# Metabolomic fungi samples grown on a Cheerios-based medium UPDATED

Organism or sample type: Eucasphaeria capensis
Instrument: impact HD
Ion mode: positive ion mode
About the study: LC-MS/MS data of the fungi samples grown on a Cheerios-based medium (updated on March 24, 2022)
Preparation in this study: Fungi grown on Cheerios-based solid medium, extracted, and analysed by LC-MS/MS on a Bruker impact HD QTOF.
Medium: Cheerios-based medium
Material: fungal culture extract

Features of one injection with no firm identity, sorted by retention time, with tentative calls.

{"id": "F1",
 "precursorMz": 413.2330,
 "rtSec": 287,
 "msms": {"133.1019": 2, "135.0444": 2, "163.0397": [100, "C9H7O3+"], "164.0434": 9, "165.0549": 4, "189.1649": 3, "191.1801": [6, "C14H23+"], "353.2130": [12, "C23H29O3+ (loss of C2H4O2)"], "354.2172": 3, "413.2336": [17, "C25H33O5+ precursor"]}}
Result: [M+H-H2O]+ of C25H34O6; a weak lead is Stachybotrysin B, CC(=O)OC1CCC2(C)C(CCC(C)C23Cc2c(O)cc(CO)c(C=O)c2O3)C1(C)C or something close to it. Confidence 0.61.
Possible structures for C25H34O6 [M+H-H2O]+ (probability): 0.06 Stachybotrysin B, CC(=O)OC1CCC2(C)C(CCC(C)C23Cc2c(O)cc(CO)c(C=O)c2O3)C1(C)C; 0.05 Myrothecisin C, CC(=O)OC1CC=C2C(CCC(C)C2(C)Cc2c(O)cc(CO)c(C=O)c2O)C1(C)C; 0.89 something else

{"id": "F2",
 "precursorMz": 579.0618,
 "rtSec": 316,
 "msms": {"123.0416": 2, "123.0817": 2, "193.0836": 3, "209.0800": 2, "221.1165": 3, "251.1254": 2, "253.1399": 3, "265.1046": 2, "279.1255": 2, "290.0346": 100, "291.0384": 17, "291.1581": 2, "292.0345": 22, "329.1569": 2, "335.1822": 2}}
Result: Possibly a dimer of the ion at 290.0346. Tentative formulas, best first: C16H25N2O17P2+ (97% of fragment height).

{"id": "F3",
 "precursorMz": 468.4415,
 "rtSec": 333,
 "msms": {"89.0600": 8, "102.0921": [23, "C5H12NO+"], "123.0422": 9, "123.0806": [13, "C8H11O+"], "123.1207": 8, "125.0983": 6, "133.0873": 7, "137.0583": 7, "137.0971": [7, "C9H13O+"], "145.1001": 6, "163.0718": 8, "164.0821": 10, "169.0839": 7, "177.0900": 10, "179.0723": 6, "209.0763": 15, "223.0957": 11, "237.1106": 8, "251.0904": 7, "267.1227": 13, "279.1218": 6, "281.1396": 10, "311.2972": [74, "C20H39O2+"], "312.2990": 15, "328.3241": [24, "C20H42NO2+"], "368.3521": [100, "C23H46NO2+"], "369.3567": 36, "468.4427": [56, "C29H58NO3+ precursor"]}}
Result: Tentative composition C29H58NO3+. Confidence 0.87.

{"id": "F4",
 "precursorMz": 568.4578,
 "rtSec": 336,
 "msms": {"102.0917": [7, "C5H12NO+"], "123.1175": [14, "C9H15+"], "193.0855": 2, "311.2962": [25, "C20H39O2+"], "312.2986": 7, "328.3216": 3, "368.3534": [100, "C23H46NO2+"], "369.3575": 27, "370.3622": 4, "394.3700": [6, "C25H48NO2+"], "395.3685": 2, "568.4575": [28, "C33H62NO6+ precursor"]}}
Result: C33H62NO6+; most likely C33H61NO6 as [M+H]+. No structure assigned. Confidence 0.84.
Possible structures for C33H61NO6 [M+H]+ (probability): 0.21 CCCCCCCCCCCCCCCCCC(=O)OCCN1C(C)(C)CC(OC(=O)CCC(=O)O)CC1(C)C (in silico); 0.79 something else

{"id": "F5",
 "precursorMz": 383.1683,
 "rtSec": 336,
 "msms": {"93.0712": [13, "C7H9+"], "95.0473": [18, "C4H8NaO+"], "109.0636": [14, "C5H10NaO+"], "109.1029": 14, "111.0447": [13, "C6H7O2+"], "121.0636": [30, "C6H10NaO+"], "121.1015": [28, "C9H13+"], "123.0431": 44, "123.0841": 40, "123.1165": [18, "C9H15+"], "125.0977": [15, "C8H13O+"], "135.0772": 20, "137.0574": 46, "149.0984": 21, "161.0943": [14, "C9H14NaO+"], "177.0906": 18, "181.0854": 30, "183.0610": 29, "195.1023": [20, "C11H15O3+"], "197.0778": [23, "C8H14NaO4+"], "197.1095": 14, "209.0812": 33, "223.0926": 18, "237.1140": [19, "C13H17O4+"], "251.0930": 21, "253.1021": 19, "255.1221": 100, "381.1886": 18}}
Result: Tentative composition C17H28NaO8+. This scan alone may not settle the call. Confidence 0.68.

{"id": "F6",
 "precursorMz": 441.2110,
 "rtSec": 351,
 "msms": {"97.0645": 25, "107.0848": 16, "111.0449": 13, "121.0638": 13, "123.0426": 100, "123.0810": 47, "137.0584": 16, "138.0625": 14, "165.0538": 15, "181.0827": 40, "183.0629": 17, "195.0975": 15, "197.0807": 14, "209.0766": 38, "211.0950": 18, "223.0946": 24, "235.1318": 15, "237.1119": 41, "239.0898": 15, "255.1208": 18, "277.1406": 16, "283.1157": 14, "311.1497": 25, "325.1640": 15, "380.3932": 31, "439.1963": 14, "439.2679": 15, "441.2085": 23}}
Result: Tentative composition C22H33O9+. This scan alone may not settle the call.

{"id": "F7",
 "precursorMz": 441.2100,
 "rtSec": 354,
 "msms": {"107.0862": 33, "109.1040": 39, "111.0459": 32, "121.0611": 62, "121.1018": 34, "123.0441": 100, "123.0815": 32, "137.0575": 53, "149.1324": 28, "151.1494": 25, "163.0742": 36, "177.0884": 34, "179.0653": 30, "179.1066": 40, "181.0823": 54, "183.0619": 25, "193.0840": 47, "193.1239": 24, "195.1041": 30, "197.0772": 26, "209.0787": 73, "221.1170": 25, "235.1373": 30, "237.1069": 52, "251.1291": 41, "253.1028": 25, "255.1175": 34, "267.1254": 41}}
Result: Tentative composition C22H33O9+. This scan alone may not settle the call. Much of the strong signal is not assigned to this ion.

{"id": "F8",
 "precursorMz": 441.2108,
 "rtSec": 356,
 "msms": {"95.0867": [23, "C7H11+"], "97.0656": [19, "C6H9O+"], "109.1030": 25, "121.0625": 19, "123.0419": 100, "123.0802": [56, "C8H11O+"], "123.1162": [28, "C9H15+"], "135.1170": [24, "C10H15+"], "137.0589": 44, "147.1172": [22, "C11H15+"], "153.0516": 27, "181.0860": [45, "C10H13O3+"], "183.0627": 38, "193.0852": [65, "C11H13O3+"], "193.1216": [20, "C12H17O2+"], "195.1011": [21, "C11H15O3+"], "197.0763": 38, "209.0803": 34, "223.0954": 43, "235.1352": [29, "C14H19O3+"], "237.1131": [40, "C13H17O4+"], "251.1285": [21, "C14H19O4+"], "255.1207": 22, "293.1668": 21, "309.1348": [26, "C16H21O6+"], "309.1705": [20, "C17H25O5+"], "311.1497": [24, "C16H23O6+"], "441.2081": 26}}
Result: Tentative composition C22H33O9+. This scan alone may not settle the call. Confidence 0.77.

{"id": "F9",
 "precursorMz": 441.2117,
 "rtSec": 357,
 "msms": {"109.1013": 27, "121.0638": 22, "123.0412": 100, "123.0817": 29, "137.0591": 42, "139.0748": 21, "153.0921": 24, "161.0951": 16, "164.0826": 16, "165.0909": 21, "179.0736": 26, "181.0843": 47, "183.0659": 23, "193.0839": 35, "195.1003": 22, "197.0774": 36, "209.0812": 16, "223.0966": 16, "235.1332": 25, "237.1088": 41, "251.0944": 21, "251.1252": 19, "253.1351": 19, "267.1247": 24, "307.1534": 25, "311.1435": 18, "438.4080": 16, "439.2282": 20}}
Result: Tentative composition C22H33O9+. This scan alone may not settle the call.

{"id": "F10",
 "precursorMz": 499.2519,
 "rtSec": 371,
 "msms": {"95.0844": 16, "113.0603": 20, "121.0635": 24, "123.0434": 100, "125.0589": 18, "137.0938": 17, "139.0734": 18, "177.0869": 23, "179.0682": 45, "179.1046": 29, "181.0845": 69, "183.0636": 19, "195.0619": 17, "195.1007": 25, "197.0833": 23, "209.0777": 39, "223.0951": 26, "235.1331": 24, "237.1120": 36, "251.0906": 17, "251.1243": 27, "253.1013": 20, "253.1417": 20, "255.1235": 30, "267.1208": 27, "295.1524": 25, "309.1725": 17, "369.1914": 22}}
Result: Unassigned.

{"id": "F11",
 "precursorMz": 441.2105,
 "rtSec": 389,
 "msms": {"97.0651": [20, "C6H9O+"], "121.0627": [33, "C6H10NaO+"], "123.0426": 100, "123.0794": [39, "C6H12NaO+"], "137.0585": 55, "151.0752": [17, "C9H11O2+"], "166.0583": 17, "177.0889": [19, "C9H14NaO2+"], "179.0681": [25, "C8H12NaO3+"], "179.1053": [27, "C9H16NaO2+"], "181.0840": [53, "C8H14NaO3+"], "183.0634": [24, "C7H12NaO4+"], "193.0812": 27, "195.0671": [16, "C10H11O4+"], "195.1017": [38, "C11H15O3+"], "197.0798": [47, "C8H14NaO4+"], "209.0791": 61, "223.0942": [44, "C10H16NaO4+"], "235.1323": 20, "237.1120": 92, "251.1256": [27, "C12H20NaO4+"], "255.1233": 56, "267.1213": [46, "C12H20NaO5+"], "277.1431": [18, "C14H22NaO4+"], "283.1175": 25, "295.1507": [25, "C14H24NaO5+"], "311.1450": 19, "439.2337": 43}}
Result: C20H34NaO9+; most likely C20H34O9 as [M+Na]+. No structure assigned. This scan alone may not settle the call. Confidence 0.80.

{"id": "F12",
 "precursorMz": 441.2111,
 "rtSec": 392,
 "msms": {"97.0648": [26, "C6H9O+"], "121.0634": [71, "C6H10NaO+"], "123.0428": 100, "123.0796": [33, "C6H12NaO+"], "137.0596": 80, "139.0748": [33, "C8H11O2+"], "165.0910": [21, "C10H13O2+"], "177.0892": [22, "C9H14NaO2+"], "179.0705": [38, "C10H11O3+"], "181.0849": [95, "C8H14NaO3+"], "183.0644": [33, "C7H12NaO4+"], "191.0698": 23, "193.0832": [45, "C9H14NaO3+"], "195.0998": [50, "C9H16NaO3+"], "197.0789": [58, "C8H14NaO4+"], "207.1019": [22, "C12H15O3+"], "209.0799": 61, "221.1140": [40, "C11H18NaO3+"], "223.0953": [31, "C10H16NaO4+"], "237.1111": [85, "C11H18NaO4+"], "237.1487": 50, "251.1284": [42, "C14H19O4+"], "253.1046": [23, "C11H18NaO5+"], "255.1212": [49, "C11H20NaO5+"], "267.1230": 49, "283.1162": [22, "C12H20NaO6+"], "311.1455": [26, "C14H24NaO6+"], "439.2285": 43}}
Result: C20H34NaO9+; most likely C20H34O9 as [M+Na]+. No structure assigned. This scan alone may not settle the call. Confidence 0.75.

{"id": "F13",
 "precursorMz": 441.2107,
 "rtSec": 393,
 "msms": {"95.0865": [18, "C7H11+"], "109.1014": [18, "C8H13+"], "121.0611": 41, "123.0419": 100, "137.0578": 47, "177.0877": 24, "179.0699": 24, "179.1032": 21, "181.0837": [34, "C8H14NaO3+"], "183.0666": [26, "C9H11O4+"], "193.0855": 36, "195.1012": 23, "197.0774": 22, "209.0780": 39, "235.1311": [26, "C12H20NaO3+"], "237.1112": 63, "237.1458": [31, "C12H22NaO3+"], "238.1146": 18, "251.1266": [29, "C12H20NaO4+"], "253.1053": [23, "C11H18NaO5+"], "255.1220": 33, "267.1241": [20, "C14H19O5+"], "283.1165": 21, "293.1397": 24, "295.1559": [23, "C16H23O5+"], "311.1477": 36, "439.2342": 26, "441.2147": [20, "C20H34NaO9+ precursor"]}}
Result: C20H34NaO9+; most likely C20H34O9 as [M+Na]+. No structure assigned. This scan alone may not settle the call. Confidence 0.77.

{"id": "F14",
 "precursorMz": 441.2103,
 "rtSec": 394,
 "msms": {"121.0618": [39, "C6H10NaO+"], "123.0423": 100, "123.0824": 26, "137.0570": 35, "139.0748": [18, "C8H11O2+"], "164.0790": 22, "165.0516": [37, "C7H10NaO3+"], "177.0877": 21, "179.0675": [45, "C8H12NaO3+"], "179.1068": [18, "C11H15O2+"], "181.0859": [22, "C10H13O3+"], "183.0635": [22, "C7H12NaO4+"], "193.0852": 28, "195.0979": 27, "209.0800": 41, "223.0937": [24, "C10H16NaO4+"], "235.1320": 23, "237.1114": 52, "237.1459": [26, "C12H22NaO3+"], "249.1058": 18, "251.0889": [20, "C11H16NaO5+"], "251.1281": 26, "255.1214": [42, "C11H20NaO5+"], "309.1291": 20, "309.1642": 19, "311.1490": 37, "439.2319": 39, "441.2139": [24, "C20H34NaO9+ precursor"]}}
Result: C20H34NaO9+; most likely C20H34O9 as [M+Na]+. No structure assigned. This scan alone may not settle the call. Confidence 0.77.

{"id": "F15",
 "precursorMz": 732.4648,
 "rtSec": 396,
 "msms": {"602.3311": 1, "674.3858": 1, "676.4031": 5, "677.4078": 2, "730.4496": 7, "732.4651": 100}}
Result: Precursor loses C4H8 to 676.4031. Tentative formulas, best first: C41H67NO8P+ (100% of fragment height).

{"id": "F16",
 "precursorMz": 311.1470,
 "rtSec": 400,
 "msms": {"95.0489": [8, "C6H7O+"], "109.1023": [14, "C8H13+"], "111.0437": [6, "C6H7O2+"], "113.0610": [7, "C6H9O2+"], "119.0860": [8, "C9H11+"], "121.0634": [16, "C6H10NaO+"], "121.1017": [10, "C9H13+"], "123.0433": 14, "123.0814": [14, "C8H11O+"], "125.0959": [7, "C8H13O+"], "135.0799": [8, "C9H11O+"], "137.0940": [10, "C7H14NaO+"], "151.1131": [9, "C10H15O+"], "153.0562": [7, "C8H9O3+"], "163.1110": [10, "C9H16NaO+"], "179.0660": 10, "179.1055": [8, "C9H16NaO2+"], "181.0849": [100, "C8H14NaO3+"], "183.0626": [23, "C7H12NaO4+"], "207.1004": [8, "C10H16NaO3+"], "221.1175": [9, "C13H17O3+ (loss of CH7NaO3)"], "228.2374": 12, "251.1237": 21, "253.1044": [7, "C11H18NaO5+ (loss of C3H6O)"], "253.1338": 9, "309.1331": 36, "309.1691": 29, "311.1516": 14}}
Result: Tentative composition C14H24NaO6+. Confidence 0.72.

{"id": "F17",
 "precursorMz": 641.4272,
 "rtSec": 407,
 "msms": {"173.0587": 11, "175.0753": [6, "C11H11O2+"], "187.0763": [27, "C12H11O2+"], "191.0691": 7, "205.0850": 8, "215.0714": [59, "C13H11O3+"], "216.0746": 6, "217.0862": [9, "C13H13O3+"], "233.0816": [38, "C13H13O4+"], "235.0965": [11, "C13H15O4+"], "243.0651": [25, "C14H11O4+"], "261.0775": [26, "C14H13O5+"], "261.1499": [26, "C16H21O3+"], "263.0919": [6, "C14H15O5+"], "275.1287": [14, "C16H19O4+"], "279.0878": [8, "C14H15O6+"], "289.1442": [100, "C17H21O4+"], "290.1488": 16, "307.0833": [17, "C15H15O7+"], "307.1524": 11, "317.1402": [65, "C18H21O5+"], "318.1422": 15, "335.1505": [14, "C18H23O6+"], "363.2184": [26, "C21H31O5+"], "364.2200": 6, "391.2125": 36, "392.2156": 9, "638.4326": 6}}
Result: Tentative composition C35H61O10+. This ion alone may not settle the call. Confidence 0.69.

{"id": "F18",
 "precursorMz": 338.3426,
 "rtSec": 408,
 "msms": {"69.0722": 36, "81.0701": [29, "C6H9+"], "83.0865": [67, "C6H11+"], "93.0711": [38, "C7H9+"], "95.0857": [50, "C7H11+"], "97.0655": [31, "C6H9O+"], "97.1021": [81, "C7H13+"], "100.0769": [42, "C5H10NO+"], "107.0855": [39, "C8H11+"], "109.1011": [37, "C8H13+"], "111.0800": [43, "C7H11O+"], "114.0920": [39, "C6H12NO+"], "121.1013": [46, "C9H13+"], "123.1180": [34, "C9H15+"], "125.0968": [40, "C8H13O+"], "135.1172": [92, "C10H15+"], "139.1124": [22, "C9H15O+"], "142.1237": [22, "C8H16NO+"], "149.1333": [68, "C11H17+"], "153.1294": 28, "156.1385": [23, "C9H18NO+"], "163.1487": [39, "C12H19+"], "170.1545": [22, "C10H20NO+"], "209.0788": 26, "256.2643": [49, "C16H34NO+ (loss of C6H10)"], "303.3055": [52, "C22H39+ (loss of H2O + NH3)"], "321.3171": [46, "C22H41O+ (loss of NH3)"], "338.3440": [100, "C22H44NO+ precursor"]}}
Result: C22H44NO+; most likely C22H43NO as [M+H]+. No structure assigned. Confidence 0.94.

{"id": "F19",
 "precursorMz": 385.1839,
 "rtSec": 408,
 "msms": {"97.0658": [10, "C6H9O+"], "121.0631": [31, "C6H10NaO+"], "123.0421": 71, "124.0467": 12, "125.0223": [10, "C4H6NaO3+"], "137.0595": 32, "138.0656": 20, "139.0728": [14, "C6H12NaO2+"], "164.0808": 16, "169.0497": [12, "C8H9O4+"], "179.0698": 20, "179.1090": 14, "181.0847": [40, "C8H14NaO3+"], "182.0900": 8, "183.0626": [73, "C7H12NaO4+"], "193.0830": [15, "C9H14NaO3+"], "195.0999": [21, "C9H16NaO3+"], "197.0802": 18, "209.0813": 20, "223.0939": [12, "C10H16NaO4+"], "225.0748": [18, "C9H14NaO5+"], "237.1094": [14, "C11H18NaO4+"], "253.1029": 9, "253.1413": [13, "C12H22NaO4+"], "255.1214": [100, "C11H20NaO5+"], "256.1257": 10, "325.1644": [10, "C15H26NaO6+ (loss of C2H4O2)"], "385.1815": [15, "C17H30NaO8+ precursor"]}}
Result: Tentative composition C17H30NaO8+. Confidence 0.60.
